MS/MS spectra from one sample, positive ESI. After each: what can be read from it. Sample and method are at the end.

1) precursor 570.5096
OTHER PEAKS, up to 20% | 281.2686 / 263.2533 / 299.2793 / 535.4910 / 245.2288 [C18H29+] / 272.2604 [C16H34NO2+] / 316.2854 [C18H38NO3+] / 250.2554 [C17H32N+] / 554.5076 / 268.2650 [C17H34NO+] / 570.5109 [precursor] / 516.4797 [C34H62NO2+ (loss of 3 H2O)] / 133.1025 [C10H13+] / 95.0870 [C7H11+] / 119.0869 [C9H11+] / 121.1022 [C9H13+] / 135.1185 [C10H15+] / 109.1026 [C8H13+] / 264.2431 / 219.2123 / 60.0483 / 149.1338 / 314.2700 / 107.0873 / 97.1025 / 123.1182 / 517.4844 / 317.2898 / 81.0730 / 254.2483
MAIN PEAKS, over 20% | 552.4999 [C34H66NO4+ (loss of H2O)] / 280.2650 [C18H34NO+] / 262.2543 [C18H32N+] / 298.2754 [C18H36NO2+] / 553.5034 / 534.4886 [C34H64NO3+ (loss of 2 H2O)]
Best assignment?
Likely formula C34H67NO5 ([M+H]+, ion C34H68NO5+). Retention time: 618 s.

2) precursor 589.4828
OTHER PEAKS, up to 20% | 135.1189 [C10H15+] / 237.2216 [C16H29O+] / 336.2601 / 137.1325 [C10H17+] / 123.1178 [C9H15+] / 497.4411 [C34H57O2+ (loss of C3H8O3)] / 95.0891 / 109.1027 [C8H13+] / 159.1178 [C12H15+] / 515.4491 [C34H59O3+ (loss of C3H6O2)] / 262.2270 / 97.1028 [C7H13+] / 107.0860 [C8H11+] / 173.1337 [C13H17+] / 243.2117 [C18H27+] / 163.1503 [C12H19+] / 81.0721 [C6H9+] / 247.2076 [C17H27O+] / 145.1024 [C11H13+] / 131.0873 [C10H11+] / 325.2757 [C20H37O3+] / 119.0884 / 133.1015 [C10H13+] / 337.2724 / 105.0711 [C8H9+] / 233.2266 [C17H29+]
MAIN PEAKS, over 20% | 311.2597 [C19H35O3+] / 589.4827 [precursor] / 335.2598 [C21H35O3+] / 261.2214 [C18H29O+] / 571.4734 [C37H63O4+ (loss of H2O)] / 312.2645 / 121.1016 [C9H13+] / 572.4761 / 587.5482 / 149.1326 [C11H17+]
Annotation?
Likely formula C37H64O5 ([M+H]+, ion C37H65O5+). Likely class: Glycerolipids. This scan alone may not settle the call. Retention time: 622 s.

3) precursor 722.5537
OTHER PEAKS, up to 20% | 578.5231 / 600.5021 / 585.4833 / 469.2699 / 597.4875 [C39H65O4+ (loss of C3H11NO4)] / 538.5209 [C34H68NO3+ (loss of C8H8O5)] / 540.5272 / 557.5348 [C38H69O2+ (loss of C4H7NO6)] / 443.2555 / 284.2968 [C18H38NO+] / 265.2521 [C18H33O+] / 266.2870 [C18H36N+] / 167.0087 / 601.5176 / 239.2377 [C16H31O+] / 579.5279 / 617.5103 / 598.4879 / 575.5004 / 121.1035 / 586.4881 / 558.5338 / 247.2442 / 109.1021 / 470.2717 / 461.2654 / 521.5183 / 267.2883 / 285.2961 / 720.4958 / 313.2780
MAIN PEAKS, over 20% | 148.9985 / 722.5552 [precursor] / 599.5009 / 577.5198 [C37H69O4+ (loss of C5H7NO4)] / 539.5231 [C38H67O+ (loss of C4H9NO7)]
What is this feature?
Ion formula probably C42H76NO8+. This scan alone may not settle the call. Retention time: 627 s.

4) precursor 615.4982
OTHER PEAKS, up to 20% | 261.2227 [C18H29O+] / 541.4614 [C36H61O3+ (loss of C3H6O2)] / 149.1331 [C11H17+] / 598.4898 / 121.1030 [C9H13+] / 161.1347 [C12H17+] / 133.1009 [C10H13+] / 159.1176 [C12H15+] / 338.2795 / 123.1188 [C9H15+] / 135.1181 [C10H15+] / 147.1169 [C11H15+] / 107.0869 [C8H11+] / 119.0884 / 523.4524 [C36H59O2+ (loss of C3H8O3)] / 339.2828 / 542.4698 / 524.4599 / 109.1035 [C8H13+] / 137.1343 [C10H17+] / 336.2633 / 93.0736 / 241.1946 [C18H25+] / 173.1342 [C13H17+] / 333.2441 [C21H33O3+] / 315.2696 [C22H35O+] / 187.1494 [C14H19+] / 333.2737 / 263.2398 [C18H31O+] / 117.0713 [C9H9+] / 289.2564 [C20H33O+] / 105.0715 [C8H9+]
MAIN PEAKS, over 20% | 615.4976 [precursor] / 335.2607 [C21H35O3+] / 337.2755 [C21H37O3+] / 597.4890 [C39H65O4+ (loss of H2O)]
What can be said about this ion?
Ion formula probably C39H67O5+. Retention time: 628 s.

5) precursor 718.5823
OTHER PEAKS, up to 20% | 266.2852 [C18H36N+] / 272.2600 [C16H34NO2+] / 577.5193 [C37H69O4+ (loss of C3H11NO5)] / 557.5325 / 520.5113 [C34H66NO2+ (loss of C6H14O7)] / 540.5269 / 285.3005 / 267.2886 / 597.4864 / 521.5106 [C38H65+ (loss of C2H15NO9)] / 273.2657 / 578.5214 / 302.3057 / 148.9988 / 239.2377 / 254.2867 / 589.5163
MAIN PEAKS, over 20% | 538.5200 [C34H68NO3+ (loss of C6H12O6)] / 539.5233 / 556.5312 [C34H70NO4+ (loss of C6H10O5)] / 284.2954 [C18H38NO+]
Which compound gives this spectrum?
Tentatively the lipid HexCer 34:0;O3 (C40H79NO9, [M+H]+). Retention time: 629 s.

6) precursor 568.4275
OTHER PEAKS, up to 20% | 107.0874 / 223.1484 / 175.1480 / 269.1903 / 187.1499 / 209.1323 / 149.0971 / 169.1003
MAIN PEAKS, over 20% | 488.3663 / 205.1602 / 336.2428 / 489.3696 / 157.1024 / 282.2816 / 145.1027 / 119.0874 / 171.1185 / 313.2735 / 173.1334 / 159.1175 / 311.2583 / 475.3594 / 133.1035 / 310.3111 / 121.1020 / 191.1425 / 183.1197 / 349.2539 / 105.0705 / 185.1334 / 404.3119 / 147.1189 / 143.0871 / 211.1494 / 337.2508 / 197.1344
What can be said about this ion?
Low-mass fragments fit 171.1185 C13H15+, 147.1189 C11H15+, 145.1027 C11H13+, 143.0871 C11H11+, 119.0874 C9H11+, 107.0874 C8H11+. Retention time: 630 s.

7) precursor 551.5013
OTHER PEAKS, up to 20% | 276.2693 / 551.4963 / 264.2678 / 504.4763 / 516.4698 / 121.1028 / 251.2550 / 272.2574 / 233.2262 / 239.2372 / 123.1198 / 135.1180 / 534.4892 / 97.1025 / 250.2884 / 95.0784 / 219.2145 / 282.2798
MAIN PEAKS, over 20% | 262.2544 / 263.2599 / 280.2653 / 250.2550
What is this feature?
Ion formula probably C35H67O4+. This scan alone may not settle the call. Some main peaks are unassigned, so the spectrum may be mixed. Retention time: 631 s.

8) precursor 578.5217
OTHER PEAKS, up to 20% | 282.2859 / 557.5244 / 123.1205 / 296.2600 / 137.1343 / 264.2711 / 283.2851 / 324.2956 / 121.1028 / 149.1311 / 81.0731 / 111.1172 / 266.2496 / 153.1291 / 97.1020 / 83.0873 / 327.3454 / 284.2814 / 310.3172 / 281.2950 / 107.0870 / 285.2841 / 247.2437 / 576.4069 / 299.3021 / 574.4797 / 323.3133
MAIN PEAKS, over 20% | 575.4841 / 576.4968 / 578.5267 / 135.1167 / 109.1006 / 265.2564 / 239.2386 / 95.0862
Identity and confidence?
Ion formula probably C37H69O4+. The selected precursor is its M+1 isotope peak. Retention time: 637 s.

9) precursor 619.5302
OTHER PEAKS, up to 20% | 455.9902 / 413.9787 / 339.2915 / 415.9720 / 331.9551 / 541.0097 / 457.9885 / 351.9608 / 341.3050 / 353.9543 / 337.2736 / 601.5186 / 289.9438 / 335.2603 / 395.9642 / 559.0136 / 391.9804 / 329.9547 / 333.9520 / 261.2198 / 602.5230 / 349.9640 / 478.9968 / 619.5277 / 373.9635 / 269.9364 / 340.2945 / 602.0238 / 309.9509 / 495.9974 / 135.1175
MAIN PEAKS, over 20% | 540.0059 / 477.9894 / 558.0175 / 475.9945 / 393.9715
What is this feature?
Ion formula C39H71O5+; adduct and structure open. Some main peaks are unassigned, so the spectrum may be mixed. Retention time: 639 s.

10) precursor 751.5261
OTHER PEAKS, up to 20% | 335.2612 / 604.5352 / 261.2228 / 469.2690 [C23H43NaO6P+] / 491.2566 / 623.4985 / 629.5565 [C39H74NaO4+ (loss of C2H3O4P)] / 167.0063 / 265.2498 [C16H34NaO+] / 605.5401 / 627.5215 / 314.2769 / 243.2079 / 601.5141 / 643.5143 / 135.1204 / 489.2949 / 573.4902 / 123.1209 / 137.1339 / 578.5291 / 466.2465 / 747.5053 / 470.2684 / 336.2616 / 467.2489 / 111.1186
MAIN PEAKS, over 20% | 148.9984 [C2H7NaO4P+] / 751.5262 [precursor] / 625.5164 / 749.5148 / 603.5358 / 626.5215 / 750.0228 / 748.4927 / 313.2754 [C19H37O3+]
Best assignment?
Likely formula C41H77O8P ([M+Na]+, ion C41H77NaO8P+). Retention time: 647 s.
Structure candidates for C41H77O8P [M+Na]+, most likely first: CCCCCCCCC=CCCCCCCCC(=O)OCC(COP(=O)(O)OCC)OC(=O)CCCCCCCC=CCCCCCCCC (30%); CCCCCCCCC=CCCCCCCCC(=O)OCC(COP(=O)(OC)OC)OC(=O)CCCCCCCC=CCCCCCCCC (7%); other (63%)

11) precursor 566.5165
OTHER PEAKS, up to 20% | 294.2797 [C19H36NO+] / 264.2697 [C18H34N+] / 310.3089 / 282.2807 [C18H36NO+] / 530.4915 / 295.2823 / 548.5026 / 262.2537 / 145.1027 / 109.1038 / 283.2874 / 121.1028 / 488.3567 / 265.2781 / 299.3091 / 247.2435 / 221.1564 / 272.2625 / 157.1032 / 278.2782 / 159.1157 / 91.0552 / 263.2666 / 259.2472 / 518.4882
MAIN PEAKS, over 20% | 276.2697 [C19H34N+] / 277.2726
Which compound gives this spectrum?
Likely the lipid Cer 35:2;O3 (C35H67NO4, [M+H]+). Retention time: 647 s.

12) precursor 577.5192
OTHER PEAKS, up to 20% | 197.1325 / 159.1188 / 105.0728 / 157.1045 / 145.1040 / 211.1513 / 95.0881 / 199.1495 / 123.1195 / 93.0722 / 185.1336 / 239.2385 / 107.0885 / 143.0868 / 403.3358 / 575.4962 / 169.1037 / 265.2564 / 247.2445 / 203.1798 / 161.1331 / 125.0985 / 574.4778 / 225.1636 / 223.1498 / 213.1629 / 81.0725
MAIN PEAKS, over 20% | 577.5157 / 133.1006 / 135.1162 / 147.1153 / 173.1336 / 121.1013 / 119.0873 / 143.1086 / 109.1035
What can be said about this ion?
Low-mass fragments fit 159.1188 C12H15+, 143.0868 C11H11+, 125.0985 C8H13O+, 119.0873 C9H11+, 109.1035 C8H13+, 93.0722 C7H9+. Retention time: 652 s.

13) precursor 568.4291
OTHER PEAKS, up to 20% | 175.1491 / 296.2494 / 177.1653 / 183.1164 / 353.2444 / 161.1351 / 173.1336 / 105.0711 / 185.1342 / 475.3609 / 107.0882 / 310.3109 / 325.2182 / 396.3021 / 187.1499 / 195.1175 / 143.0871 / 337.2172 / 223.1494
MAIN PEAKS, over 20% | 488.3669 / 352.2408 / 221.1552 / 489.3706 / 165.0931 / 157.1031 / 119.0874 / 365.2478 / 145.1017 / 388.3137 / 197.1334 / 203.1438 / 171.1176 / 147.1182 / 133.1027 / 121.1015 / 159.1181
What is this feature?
Low-mass fragments fit 159.1181 C12H15+, 157.1031 C12H13+, 147.1182 C11H15+, 143.0871 C11H11+, 133.1027 C10H13+, 119.0874 C9H11+, 105.0711 C8H9+. Candidate ion formulas, none certain: C36H59NO2P+ (100% of fragment height). Retention time: 658 s.

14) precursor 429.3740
OTHER PEAKS, up to 20% | 205.1234 [C13H17O2+] / 177.0924 [C11H13O2+] / 191.1093 [C12H15O2+] / 163.1125 [C11H15O+] / 166.0949 / 149.0974 [C10H13O+] / 137.0957 [C9H13O+] / 429.3719 [precursor] / 136.0902 / 219.1413 [C14H19O2+] / 135.0824 [C9H11O+] / 175.1139 / 177.1298 / 247.1720 / 201.1286 / 192.1114 / 233.1499 / 109.1014 / 159.1191 / 178.0975 / 164.1169 / 139.0763
MAIN PEAKS, over 20% | 165.0925 [C10H13O2+] / 164.0848
Which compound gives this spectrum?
Likely formula C29H48O2 ([M+H]+, ion C29H49O2+). Retention time: 668 s.
Structure candidates for C29H48O2 [M+H]+, most likely first: C=C(C)CCCC(C)CCCC(C)CCCC1(C)CCc2c(C)c(O)c(C)c(C)c2O1 (30%); C=C(C)C(CCC(C)CCCC(C)C)CCC1(C)CCc2c(C)c(O)c(C)c(C)c2O1 (3%); other (67%)

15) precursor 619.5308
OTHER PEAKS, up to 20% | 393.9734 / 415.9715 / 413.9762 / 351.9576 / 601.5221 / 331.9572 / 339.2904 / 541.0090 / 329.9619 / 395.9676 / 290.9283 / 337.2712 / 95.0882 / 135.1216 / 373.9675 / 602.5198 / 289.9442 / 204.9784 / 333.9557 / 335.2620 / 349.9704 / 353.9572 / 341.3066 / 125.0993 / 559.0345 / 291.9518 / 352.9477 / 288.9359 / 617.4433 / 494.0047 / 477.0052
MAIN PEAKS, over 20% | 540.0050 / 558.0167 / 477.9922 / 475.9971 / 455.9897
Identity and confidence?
Ion formula C39H71O5+; adduct and structure open. Some main peaks are unassigned, so the spectrum may be mixed. Retention time: 672 s.

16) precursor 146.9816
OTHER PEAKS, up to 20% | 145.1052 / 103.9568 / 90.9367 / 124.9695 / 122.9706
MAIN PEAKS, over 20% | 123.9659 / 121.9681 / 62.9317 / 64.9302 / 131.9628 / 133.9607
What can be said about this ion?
Reads as inorganic or metal-containing ion. Retention time: 672 s.

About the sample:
Source given for the study: food metagenome
Instrument: maXis
Material: flesh of satsuma mandarin, conventionally grown, whole foods la jolla.
Method: dilution 1x
Title: GFOP - subsets - Qemistree
Repository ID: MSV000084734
